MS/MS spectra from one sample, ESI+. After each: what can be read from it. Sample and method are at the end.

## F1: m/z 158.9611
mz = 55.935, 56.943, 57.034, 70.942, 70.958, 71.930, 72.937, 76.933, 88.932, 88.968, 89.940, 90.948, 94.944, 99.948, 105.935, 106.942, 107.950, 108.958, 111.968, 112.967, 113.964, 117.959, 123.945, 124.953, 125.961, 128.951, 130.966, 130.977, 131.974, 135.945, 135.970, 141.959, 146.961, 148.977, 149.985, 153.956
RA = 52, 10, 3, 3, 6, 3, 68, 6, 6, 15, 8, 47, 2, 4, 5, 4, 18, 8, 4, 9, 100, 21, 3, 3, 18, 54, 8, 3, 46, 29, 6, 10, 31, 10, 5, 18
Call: Reads as inorganic or metal-containing ion. Observed at 12.4 min.

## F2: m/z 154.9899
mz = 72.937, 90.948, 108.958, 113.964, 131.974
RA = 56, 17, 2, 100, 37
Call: Reads as inorganic or metal-containing ion. Observed at 12.4 min.

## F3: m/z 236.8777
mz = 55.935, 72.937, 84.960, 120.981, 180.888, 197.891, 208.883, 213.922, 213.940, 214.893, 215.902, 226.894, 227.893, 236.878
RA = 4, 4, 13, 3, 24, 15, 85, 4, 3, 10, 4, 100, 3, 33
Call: Reads as inorganic or metal-containing ion. Observed at 12.4 min.

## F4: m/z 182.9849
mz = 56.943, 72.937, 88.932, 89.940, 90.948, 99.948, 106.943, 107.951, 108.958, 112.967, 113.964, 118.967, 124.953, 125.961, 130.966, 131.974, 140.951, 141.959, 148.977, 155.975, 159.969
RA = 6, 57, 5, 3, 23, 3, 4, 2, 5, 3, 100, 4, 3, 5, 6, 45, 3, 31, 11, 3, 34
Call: Reads as inorganic or metal-containing ion. Observed at 12.4 min.

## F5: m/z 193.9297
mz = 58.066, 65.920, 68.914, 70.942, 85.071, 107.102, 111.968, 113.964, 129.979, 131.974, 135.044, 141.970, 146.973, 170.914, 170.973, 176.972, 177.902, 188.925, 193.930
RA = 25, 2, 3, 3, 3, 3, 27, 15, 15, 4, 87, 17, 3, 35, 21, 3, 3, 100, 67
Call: Neutral losses: HPO3 to 113.964. No formula scored well. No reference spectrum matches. Observed at 12.4 min.

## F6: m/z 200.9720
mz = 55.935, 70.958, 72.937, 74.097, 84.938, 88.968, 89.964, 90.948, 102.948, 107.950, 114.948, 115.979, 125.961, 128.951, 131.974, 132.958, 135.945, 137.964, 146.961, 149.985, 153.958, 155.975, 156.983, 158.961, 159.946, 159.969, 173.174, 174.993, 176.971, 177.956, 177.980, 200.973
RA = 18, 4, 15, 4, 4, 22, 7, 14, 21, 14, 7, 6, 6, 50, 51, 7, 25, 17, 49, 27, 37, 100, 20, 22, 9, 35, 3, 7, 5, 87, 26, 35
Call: Reads as inorganic or metal-containing ion. This scan alone may not settle the call. Observed at 12.4 min.

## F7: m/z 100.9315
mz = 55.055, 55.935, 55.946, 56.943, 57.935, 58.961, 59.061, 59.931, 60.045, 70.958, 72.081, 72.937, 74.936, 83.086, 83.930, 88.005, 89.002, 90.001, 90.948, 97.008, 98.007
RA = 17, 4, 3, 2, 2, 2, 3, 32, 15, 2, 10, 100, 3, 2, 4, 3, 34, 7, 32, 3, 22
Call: Likely iron adduct ion: FeCHO2+. Observed at 12.4 min.

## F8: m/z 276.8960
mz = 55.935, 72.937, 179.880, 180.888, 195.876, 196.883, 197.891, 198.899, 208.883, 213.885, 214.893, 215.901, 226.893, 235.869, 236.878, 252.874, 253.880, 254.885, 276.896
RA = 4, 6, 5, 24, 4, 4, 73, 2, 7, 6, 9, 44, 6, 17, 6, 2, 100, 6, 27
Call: Reads as inorganic or metal-containing ion. Observed at 12.5 min.

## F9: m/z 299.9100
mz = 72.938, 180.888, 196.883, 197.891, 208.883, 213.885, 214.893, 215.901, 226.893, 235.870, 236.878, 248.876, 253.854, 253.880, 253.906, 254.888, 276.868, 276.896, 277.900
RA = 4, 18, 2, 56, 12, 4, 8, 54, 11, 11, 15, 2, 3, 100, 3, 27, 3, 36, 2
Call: Reads as inorganic or metal-containing ion. Observed at 12.5 min.

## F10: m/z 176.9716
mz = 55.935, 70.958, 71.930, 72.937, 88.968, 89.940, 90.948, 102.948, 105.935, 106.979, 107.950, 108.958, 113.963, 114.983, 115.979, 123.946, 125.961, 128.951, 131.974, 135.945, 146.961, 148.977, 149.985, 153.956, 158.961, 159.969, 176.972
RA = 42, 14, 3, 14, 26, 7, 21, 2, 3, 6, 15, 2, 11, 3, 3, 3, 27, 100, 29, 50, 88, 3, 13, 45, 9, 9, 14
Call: Reads as inorganic or metal-containing ion. Observed at 12.5 min.

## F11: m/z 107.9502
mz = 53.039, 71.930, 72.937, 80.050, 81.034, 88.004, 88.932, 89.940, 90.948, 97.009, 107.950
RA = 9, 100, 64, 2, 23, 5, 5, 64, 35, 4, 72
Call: Reads as inorganic or metal-containing ion. Observed at 12.5 min.

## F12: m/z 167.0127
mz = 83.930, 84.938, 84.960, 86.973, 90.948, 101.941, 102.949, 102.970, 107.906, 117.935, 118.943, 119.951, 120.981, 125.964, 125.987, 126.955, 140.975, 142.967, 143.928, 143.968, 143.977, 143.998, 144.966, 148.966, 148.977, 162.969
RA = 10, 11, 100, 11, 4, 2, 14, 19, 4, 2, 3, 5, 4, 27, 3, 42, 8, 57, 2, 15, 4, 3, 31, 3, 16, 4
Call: Reads as inorganic or metal-containing ion. Observed at 12.5 min.

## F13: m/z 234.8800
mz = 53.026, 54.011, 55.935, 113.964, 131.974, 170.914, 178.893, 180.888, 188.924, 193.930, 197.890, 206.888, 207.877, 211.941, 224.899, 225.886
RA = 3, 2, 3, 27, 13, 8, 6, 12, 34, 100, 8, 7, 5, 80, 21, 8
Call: Reads as inorganic or metal-containing ion. Observed at 12.5 min.

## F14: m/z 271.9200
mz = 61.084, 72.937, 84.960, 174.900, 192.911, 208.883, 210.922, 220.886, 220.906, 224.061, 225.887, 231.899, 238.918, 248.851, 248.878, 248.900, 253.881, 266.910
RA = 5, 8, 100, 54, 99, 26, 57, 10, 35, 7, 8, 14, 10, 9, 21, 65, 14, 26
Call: Reads as inorganic or metal-containing ion. Observed at 12.5 min.

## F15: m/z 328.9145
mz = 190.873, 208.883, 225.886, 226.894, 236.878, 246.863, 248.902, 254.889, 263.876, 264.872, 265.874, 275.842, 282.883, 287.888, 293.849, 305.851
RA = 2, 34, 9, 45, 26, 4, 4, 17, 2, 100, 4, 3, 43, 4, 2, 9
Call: Reads as inorganic or metal-containing ion. Observed at 12.5 min.

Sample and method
Acquired on: Q Exactive
Preparation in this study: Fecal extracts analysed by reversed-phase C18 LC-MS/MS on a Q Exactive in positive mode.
Run type: medium control
Title: ONR Primary - Rat - fecal
